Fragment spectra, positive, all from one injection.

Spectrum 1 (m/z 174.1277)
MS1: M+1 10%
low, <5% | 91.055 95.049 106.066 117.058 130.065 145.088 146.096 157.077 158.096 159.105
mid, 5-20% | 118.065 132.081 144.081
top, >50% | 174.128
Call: [M+H]+ of C12H15N, probably 2,2,4-Trimethyl-1,2-dihydroquinoline, CC1=CC(C)(C)Nc2ccccc21. Elutes at 2.6 min.
Ranked candidates for C12H15N [M+H]+: 2,2,4-Trimethyl-1,2-dihydroquinoline, CC1=CC(C)(C)Nc2ccccc21 (0.86); something else (0.14)
Assigned peaks: 91.055: C7H7+ loss of C5H9N; 106.066: C7H8N+ loss of C5H8; 117.058: C8H7N+•; 118.065: C8H8N+ loss of C4H8; 130.065: C9H8N+ loss of C3H8; 132.081: C9H10N+ loss of C3H6; 144.081: C10H10N+ loss of C2H6; 145.088: C10H11N+•; 146.096: C10H12N+ loss of C2H4; 158.096: C11H12N+ loss of CH4; 159.105: C11H13N+•; 174.128: C12H16N+ (precursor)

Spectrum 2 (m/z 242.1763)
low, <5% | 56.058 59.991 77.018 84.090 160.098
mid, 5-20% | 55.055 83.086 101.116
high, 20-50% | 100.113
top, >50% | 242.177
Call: C13H25N2S+; most likely C13H24N2S as [M+H]+. No structure assigned. What was isolated is the M+1 isotope of that ion. Elutes at 2.8 min.

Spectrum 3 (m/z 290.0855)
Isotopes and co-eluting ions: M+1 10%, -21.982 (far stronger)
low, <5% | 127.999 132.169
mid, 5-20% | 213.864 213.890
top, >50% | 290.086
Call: Composition C10H13N5NaO4+; not identified further. Another ion of the same compound would help confirm this. Elutes at 5.7 min.

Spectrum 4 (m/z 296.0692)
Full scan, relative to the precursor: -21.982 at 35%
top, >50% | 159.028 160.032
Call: Tentative composition C12H14N3O4S+. Elutes at 6.9 min.
Ranked candidates for C12H13N3O4S [M+H]+: Acetyl-sulfamethoxazole, CC(=O)Nc1ccc(S(=O)(=O)Nc2cc(C)on2)cc1 (0.27); something else (0.73)
Assigned peaks: 159.028: C4H5N3O4+•

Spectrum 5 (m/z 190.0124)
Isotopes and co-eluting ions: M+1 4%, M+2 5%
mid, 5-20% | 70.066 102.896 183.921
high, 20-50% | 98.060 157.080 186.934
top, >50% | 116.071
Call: No confident formula. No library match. Elutes at 8.6 min.

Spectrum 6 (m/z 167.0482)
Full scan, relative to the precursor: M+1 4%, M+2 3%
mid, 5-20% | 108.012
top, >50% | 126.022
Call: Composition C4H11N2O3S+; not identified further. Elutes at 11.3 min.
Assigned peaks: 108.012: C2H6NO2S+ loss of C2H5NO; 126.022: C2H8NO3S+ loss of C2H3N

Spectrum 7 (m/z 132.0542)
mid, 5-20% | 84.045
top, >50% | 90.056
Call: Fragments with one fitting formula: 90.056 C3H8NO2+, 84.045 C4H6NO+. No confident formula. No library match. The spectrum may be mixed. Elutes at 11.5 min.

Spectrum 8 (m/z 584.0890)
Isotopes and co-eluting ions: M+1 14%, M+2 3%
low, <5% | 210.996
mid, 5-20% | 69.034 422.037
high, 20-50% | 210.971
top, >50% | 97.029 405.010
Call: [M+NH4]+ of C15H24N2O17P2; a weak lead is Uridine diphosphate glucose, O=c1nc(O)ccn1C1OC(COP(=O)(O)OP(=O)(O)OC2OC(CO)C(O)C(O)C2O)C(O)C1O or something close to it. Elutes at 13.4 min.
Ranked candidates for C15H24N2O17P2 [M+NH4]+: Uridine diphosphate glucose, O=c1nc(O)ccn1C1OC(COP(=O)(O)OP(=O)(O)OC2OC(CO)C(O)C(O)C2O)C(O)C1O (0.57); something else (0.43)
Assigned peaks: 69.034: C4H5O+; 97.029: C5H5O2+; 210.971: C8H5O3P2+; 405.010: C9H15N2O12P2+; 422.037: C9H18N3O12P2+

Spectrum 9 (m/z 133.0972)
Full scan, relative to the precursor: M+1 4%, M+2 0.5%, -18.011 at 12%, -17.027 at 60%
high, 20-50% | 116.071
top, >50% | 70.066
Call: [M+H]+ of C5H12N2O2, probably Ornithine, NCCCC(N)C(=O)O. Elutes at 17.4 min.
Ranked candidates for C5H12N2O2 [M+H]+: Ornithine, NCCCC(N)C(=O)O (0.83); something else (0.17)
Assigned peaks: 70.066: C4H8N+ loss of CH5NO2; 116.071: C5H10NO2+ loss of NH3

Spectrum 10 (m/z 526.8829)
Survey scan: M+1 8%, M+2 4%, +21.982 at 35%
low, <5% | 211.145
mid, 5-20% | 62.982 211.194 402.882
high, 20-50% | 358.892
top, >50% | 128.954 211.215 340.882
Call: Reads as inorganic or metal-containing ion. Elutes at 24.5 min.

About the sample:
Source: Mus musculus
Acquired on: Thermo Q Exactive HF hybrid Orbitrap
Sample: time: postnatal day 10; health: hyperglycemia-associated retinopathy (phase I ROP model); material: Retina; treatment: streptozotocin 50 mg/kg/day i.p. P1-P9; strain: C57BL/6J; extract: 80% methanol; method: HILIC; SeQuant ZIC-pHILIC (150 x 2.1mm, 5um)
Data set: Postnatal hyperglycemia alters amino acid profile in retinas
Accession: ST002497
